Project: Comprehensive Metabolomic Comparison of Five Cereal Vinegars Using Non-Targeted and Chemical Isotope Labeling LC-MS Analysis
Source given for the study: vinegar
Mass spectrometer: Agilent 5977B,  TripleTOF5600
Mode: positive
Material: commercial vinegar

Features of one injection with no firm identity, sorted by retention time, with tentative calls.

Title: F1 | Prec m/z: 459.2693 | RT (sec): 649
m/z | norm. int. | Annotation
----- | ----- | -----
70.0679 | 4 | 
86.0974 | 15 | C5H12N+
99.0450 | 30 | C5H7O2+
120.0791 | 4 | 
132.1008 | 27 | 
153.0655 | 5 | C7H9N2O2+
184.1354 | 16 | 
212.1272 | 26 | C11H18NO3+
215.1326 | 11 | 
230.0991 | 3 | 
230.1381 | 100 | C11H20NO4+
249.0859 | 16 | C12H13N2O4+
251.1267 | 3 | 
316.1467 | 5 | 
346.1358 | 3 | 
362.1627 | 22 | 
362.1802 | 5 | C16H28NO8+
441.2242 | 3 | 
-> Ion C22H39N2O8+, likely [2M+H]+ of C11H19NO4; structure open. Class: Carboxylic acids and derivatives. This ion alone may not settle the call. Estimated probability 0.87.

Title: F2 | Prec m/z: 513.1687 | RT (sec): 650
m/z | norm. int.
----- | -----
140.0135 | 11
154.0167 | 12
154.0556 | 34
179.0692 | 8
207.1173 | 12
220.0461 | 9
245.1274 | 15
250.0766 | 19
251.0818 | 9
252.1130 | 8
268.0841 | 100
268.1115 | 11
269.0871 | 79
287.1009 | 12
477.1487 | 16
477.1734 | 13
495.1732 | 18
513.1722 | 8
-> Losses from the precursor: 2 H2O to 477.1487.

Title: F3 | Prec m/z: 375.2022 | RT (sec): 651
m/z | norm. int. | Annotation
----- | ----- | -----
70.0670 | 100 | 
71.0705 | 24 | 
84.0453 | 36 | C4H6NO+
85.0481 | 8 | 
86.1011 | 5 | 
103.0553 | 6 | C8H7+
120.0811 | 58 | C8H10N+
121.0841 | 43 | 
166.0873 | 35 | C9H12NO2+
167.0883 | 34 | 
181.0973 | 79 | C9H13N2O2+
182.1005 | 77 | 
209.0925 | 36 | C10H13N2O3+
210.0969 | 50 | 
263.1411 | 5 | C14H19N2O3+
264.1426 | 14 | 
283.0715 | 15 | 
311.1574 | 5 | 
-> Ion formula C19H27N4O4+; adduct and structure open. This ion alone may not settle the call. Estimated probability 0.92.

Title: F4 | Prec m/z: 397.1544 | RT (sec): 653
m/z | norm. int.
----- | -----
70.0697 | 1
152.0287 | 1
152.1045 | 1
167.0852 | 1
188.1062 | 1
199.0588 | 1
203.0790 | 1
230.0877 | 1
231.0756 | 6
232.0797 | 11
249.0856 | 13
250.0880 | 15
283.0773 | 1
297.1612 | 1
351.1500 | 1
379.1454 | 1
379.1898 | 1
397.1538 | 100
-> Ion C19H23N3NaO5+, likely [M+Na]+ of C19H23N3O5; structure open. The selected precursor is its M+1 isotope peak. Estimated probability 0.87.

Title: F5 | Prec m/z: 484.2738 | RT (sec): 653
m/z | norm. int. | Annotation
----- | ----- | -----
70.0673 | 12 | 
84.0451 | 16 | C4H6NO+
86.0975 | 38 | C5H12N+
101.0679 | 5 | 
129.0679 | 6 | 
130.0499 | 57 | C5H8NO3+
147.0757 | 100 | C5H11N2O3+
155.0831 | 7 | 
197.1212 | 16 | C14H15N+•
243.1329 | 13 | 
244.1251 | 16 | C5H18N5O6+
260.1592 | 64 | C11H22N3O4+
286.1706 | 31 | C8H24N5O6+
293.1414 | 5 | 
310.2075 | 9 | C11H28N5O5+
338.2068 | 14 | C17H28N3O4+
355.1666 | 5 | C20H23N2O4+
466.1797 | 13 | 
-> Ion C22H38N5O7+, likely [M+H]+ of C22H37N5O7; structure open. Estimated probability 0.89.
Structure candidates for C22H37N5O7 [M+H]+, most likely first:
  CCC(C)C(NC(=O)C1CCC(=O)N1)C(=O)NC(CC(C)C)C(=O)NC(CCC(N)=O)C(=O)O (in silico), p=9%
  CC(C)CC(NC(=O)C(CC(C)C)NC(=O)C1CCC(=O)N1)C(=O)NC(CCC(N)=O)C(=O)O (in silico), p=4%
  something else, p=87%

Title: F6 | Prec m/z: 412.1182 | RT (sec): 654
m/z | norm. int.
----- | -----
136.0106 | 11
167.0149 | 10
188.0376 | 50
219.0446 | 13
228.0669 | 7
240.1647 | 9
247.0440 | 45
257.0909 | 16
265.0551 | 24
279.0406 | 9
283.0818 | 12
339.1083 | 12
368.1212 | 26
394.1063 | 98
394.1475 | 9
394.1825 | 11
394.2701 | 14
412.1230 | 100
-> Candidate ion formulas, none certain: C17H22N3O7S+ 0.11.

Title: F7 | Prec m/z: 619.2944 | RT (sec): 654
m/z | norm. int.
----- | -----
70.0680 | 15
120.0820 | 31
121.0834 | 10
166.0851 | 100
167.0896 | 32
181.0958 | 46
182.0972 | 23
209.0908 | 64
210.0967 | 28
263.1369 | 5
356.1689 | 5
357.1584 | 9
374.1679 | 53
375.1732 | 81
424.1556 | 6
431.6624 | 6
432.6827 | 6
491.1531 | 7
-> Ion formula probably C33H40N5O7+. The selected precursor is its M+1 isotope peak. Estimated probability 0.74.

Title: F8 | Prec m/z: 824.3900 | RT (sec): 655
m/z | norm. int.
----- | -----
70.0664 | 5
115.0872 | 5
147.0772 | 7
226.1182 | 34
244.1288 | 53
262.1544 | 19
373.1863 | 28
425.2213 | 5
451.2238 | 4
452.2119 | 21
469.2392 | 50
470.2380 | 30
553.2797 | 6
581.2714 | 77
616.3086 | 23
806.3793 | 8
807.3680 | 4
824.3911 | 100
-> Losses from the precursor: H2O to 806.3793. By mass alone: 115.0872 C5H11N2O+, 70.0664 C4H8N+.

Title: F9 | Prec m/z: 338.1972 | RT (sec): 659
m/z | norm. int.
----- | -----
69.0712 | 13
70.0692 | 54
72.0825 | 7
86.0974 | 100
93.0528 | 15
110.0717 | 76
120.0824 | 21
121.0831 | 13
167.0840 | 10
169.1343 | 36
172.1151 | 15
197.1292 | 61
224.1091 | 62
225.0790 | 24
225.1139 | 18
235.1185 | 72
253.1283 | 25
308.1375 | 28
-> Ion formula probably C17H26N3O4+. The selected precursor is its M+2 isotope peak.

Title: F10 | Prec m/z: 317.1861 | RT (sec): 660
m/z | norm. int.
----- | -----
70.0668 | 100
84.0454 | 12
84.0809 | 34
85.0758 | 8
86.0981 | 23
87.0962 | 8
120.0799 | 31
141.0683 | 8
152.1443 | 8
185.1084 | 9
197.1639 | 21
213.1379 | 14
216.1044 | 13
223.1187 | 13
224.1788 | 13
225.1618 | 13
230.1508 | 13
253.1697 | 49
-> Ion formula probably C18H25N2O3+.

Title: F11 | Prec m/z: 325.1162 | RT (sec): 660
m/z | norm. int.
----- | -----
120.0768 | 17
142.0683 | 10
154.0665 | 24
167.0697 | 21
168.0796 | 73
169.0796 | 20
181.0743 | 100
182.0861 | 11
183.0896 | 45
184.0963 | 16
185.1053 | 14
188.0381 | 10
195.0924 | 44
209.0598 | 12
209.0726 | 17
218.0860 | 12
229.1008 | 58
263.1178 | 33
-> Losses from the precursor: C2H8NO4P to 184.0963.

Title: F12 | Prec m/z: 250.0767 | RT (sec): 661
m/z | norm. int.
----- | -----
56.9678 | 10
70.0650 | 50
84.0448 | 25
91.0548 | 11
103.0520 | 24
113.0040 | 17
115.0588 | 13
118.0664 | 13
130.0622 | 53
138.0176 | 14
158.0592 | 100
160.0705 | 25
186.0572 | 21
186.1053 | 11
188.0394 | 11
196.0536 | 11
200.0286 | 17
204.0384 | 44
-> By mass alone: 118.0664 C8H8N+, 91.0548 C7H7+, 84.0448 C4H6NO+.

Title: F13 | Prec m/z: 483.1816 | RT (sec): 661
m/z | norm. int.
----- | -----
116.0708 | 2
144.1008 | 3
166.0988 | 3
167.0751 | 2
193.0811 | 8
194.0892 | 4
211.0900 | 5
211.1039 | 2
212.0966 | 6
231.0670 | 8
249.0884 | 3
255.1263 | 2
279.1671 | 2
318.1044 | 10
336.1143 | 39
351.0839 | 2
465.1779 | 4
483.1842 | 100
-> Ion formula probably C22H28N4NaO7+. This ion alone may not settle the call.

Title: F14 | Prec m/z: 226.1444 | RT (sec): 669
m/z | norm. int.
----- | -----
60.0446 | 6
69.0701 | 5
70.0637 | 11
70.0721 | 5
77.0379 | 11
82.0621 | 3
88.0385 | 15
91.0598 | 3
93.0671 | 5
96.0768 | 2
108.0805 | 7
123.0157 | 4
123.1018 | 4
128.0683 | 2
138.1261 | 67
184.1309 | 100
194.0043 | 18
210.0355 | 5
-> By mass alone: 108.0805 C7H10N+, 88.0385 C3H6NO2+, 69.0701 C5H9+, 60.0446 C2H6NO+.

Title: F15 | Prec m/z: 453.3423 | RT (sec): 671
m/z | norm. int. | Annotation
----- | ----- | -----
70.0656 | 3 | C4H8N+
100.1127 | 7 | C6H14N+
182.1563 | 8 | 
194.0769 | 3 | 
209.1617 | 8 | C7H21N4O3+
210.1473 | 14 | C10H18N4O+•
213.1241 | 1 | C10H17N2O3+
226.1938 | 4 | 
227.1801 | 2 | C17H23+
269.1001 | 2 | 
294.1619 | 3 | 
294.1715 | 2 | C16H24NO4+
326.1293 | 2 | 
336.2281 | 8 | C18H30N3O3+
435.1626 | 2 | 
435.2185 | 2 | 
435.3359 | 35 | C24H43N4O3+
453.3418 | 100 | C24H45N4O4+ (precursor)
-> Tentatively O=C1CCCCC(=O)NCCCCCCNC(=O)CCCCC(=O)NCCCCCCN1 (C24H44N4O4, [M+H]+). Class: Lactams. Estimated probability 0.65.
Structure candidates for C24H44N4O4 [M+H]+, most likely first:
  O=C1CCCCC(=O)NCCCCCCNC(=O)CCCCC(=O)NCCCCCCN1, p=65%
  something else, p=35%

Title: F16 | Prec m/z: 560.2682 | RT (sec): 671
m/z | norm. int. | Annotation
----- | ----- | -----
70.0690 | 1 | 
195.0648 | 1 | 
231.0761 | 2 | C12H11N2O3+
288.0964 | 2 | 
306.1109 | 4 | 
317.1440 | 1 | 
332.1281 | 2 | 
350.1357 | 5 | 
359.1664 | 1 | 
401.1693 | 1 | 
402.1761 | 1 | 
403.1606 | 15 | 
405.2121 | 1 | 
429.1556 | 1 | 
447.1870 | 24 | 
516.2334 | 4 | C24H35N3NaO8+
516.2598 | 2 | 
560.2682 | 100 | C25H39N5NaO8+ (precursor)
-> Ion C25H39N5NaO8+, likely [M+Na]+ of C25H39N5O8; structure open. Estimated probability 0.81.

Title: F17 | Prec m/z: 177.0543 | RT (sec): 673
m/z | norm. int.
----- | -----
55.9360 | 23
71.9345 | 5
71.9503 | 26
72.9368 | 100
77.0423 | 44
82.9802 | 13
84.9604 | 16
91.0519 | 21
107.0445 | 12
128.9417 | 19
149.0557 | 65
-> Ion formula probably C10H9O3+. This spectrum alone may not be enough to confirm it. Some main peaks are unassigned, so the spectrum may be mixed.

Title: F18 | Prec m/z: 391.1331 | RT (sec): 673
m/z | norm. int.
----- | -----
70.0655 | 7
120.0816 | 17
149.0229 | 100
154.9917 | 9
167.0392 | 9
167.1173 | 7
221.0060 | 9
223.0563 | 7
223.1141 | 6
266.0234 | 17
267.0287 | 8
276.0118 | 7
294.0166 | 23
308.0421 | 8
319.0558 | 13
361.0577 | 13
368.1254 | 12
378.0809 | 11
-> By mass alone: 120.0816 C8H10N+, 70.0655 C4H8N+.

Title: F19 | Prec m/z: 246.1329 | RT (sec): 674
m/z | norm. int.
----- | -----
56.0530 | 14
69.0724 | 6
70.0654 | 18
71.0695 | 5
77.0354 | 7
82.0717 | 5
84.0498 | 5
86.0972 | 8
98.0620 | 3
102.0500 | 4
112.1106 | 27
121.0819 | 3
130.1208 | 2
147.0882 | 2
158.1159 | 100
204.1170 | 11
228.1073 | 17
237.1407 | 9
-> Ion formula probably C11H20NO5+.

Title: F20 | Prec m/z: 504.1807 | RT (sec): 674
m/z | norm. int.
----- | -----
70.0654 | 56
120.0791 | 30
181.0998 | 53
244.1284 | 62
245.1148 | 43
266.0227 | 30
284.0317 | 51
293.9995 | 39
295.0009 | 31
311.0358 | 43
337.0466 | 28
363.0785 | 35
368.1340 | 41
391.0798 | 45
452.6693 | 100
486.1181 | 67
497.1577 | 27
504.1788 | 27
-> By mass alone: 70.0654 C4H8N+.

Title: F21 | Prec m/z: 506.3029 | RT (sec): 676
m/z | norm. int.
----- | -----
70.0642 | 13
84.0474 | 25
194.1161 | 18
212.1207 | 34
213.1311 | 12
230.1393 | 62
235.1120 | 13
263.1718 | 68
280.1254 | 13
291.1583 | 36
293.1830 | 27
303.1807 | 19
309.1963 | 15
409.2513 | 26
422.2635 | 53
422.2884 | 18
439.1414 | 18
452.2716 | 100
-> Losses from the precursor: 3 H2O to 452.2716. By mass alone: 70.0642 C4H8N+.

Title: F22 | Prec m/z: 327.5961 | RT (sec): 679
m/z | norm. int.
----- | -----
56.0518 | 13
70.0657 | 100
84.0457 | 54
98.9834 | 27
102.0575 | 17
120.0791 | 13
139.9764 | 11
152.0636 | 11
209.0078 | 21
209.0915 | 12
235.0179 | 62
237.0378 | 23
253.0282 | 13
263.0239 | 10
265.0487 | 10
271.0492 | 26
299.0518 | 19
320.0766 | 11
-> By mass alone: 84.0457 C4H6NO+, 70.0657 C4H8N+.

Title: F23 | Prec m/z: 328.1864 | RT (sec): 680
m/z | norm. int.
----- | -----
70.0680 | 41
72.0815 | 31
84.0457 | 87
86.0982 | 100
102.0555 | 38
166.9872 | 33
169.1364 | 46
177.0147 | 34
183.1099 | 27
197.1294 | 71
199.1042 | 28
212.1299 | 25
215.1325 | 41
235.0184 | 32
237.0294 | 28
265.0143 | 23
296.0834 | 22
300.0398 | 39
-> Ion formula probably C15H26N3O5+. Some main peaks are unassigned, so the spectrum may be mixed.

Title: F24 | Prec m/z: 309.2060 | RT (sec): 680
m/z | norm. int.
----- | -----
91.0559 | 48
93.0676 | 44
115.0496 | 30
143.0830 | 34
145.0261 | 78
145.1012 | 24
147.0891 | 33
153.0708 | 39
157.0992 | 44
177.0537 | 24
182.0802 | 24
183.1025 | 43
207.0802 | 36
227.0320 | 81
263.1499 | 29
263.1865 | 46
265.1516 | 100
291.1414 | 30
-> By mass alone: 145.1012 C11H13+.

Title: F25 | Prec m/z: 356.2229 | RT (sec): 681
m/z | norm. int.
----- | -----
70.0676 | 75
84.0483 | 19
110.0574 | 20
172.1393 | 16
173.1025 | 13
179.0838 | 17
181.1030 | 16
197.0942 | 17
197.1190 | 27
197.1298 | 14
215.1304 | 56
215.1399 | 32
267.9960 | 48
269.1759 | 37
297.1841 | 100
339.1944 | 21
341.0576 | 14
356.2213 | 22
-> Unassigned.
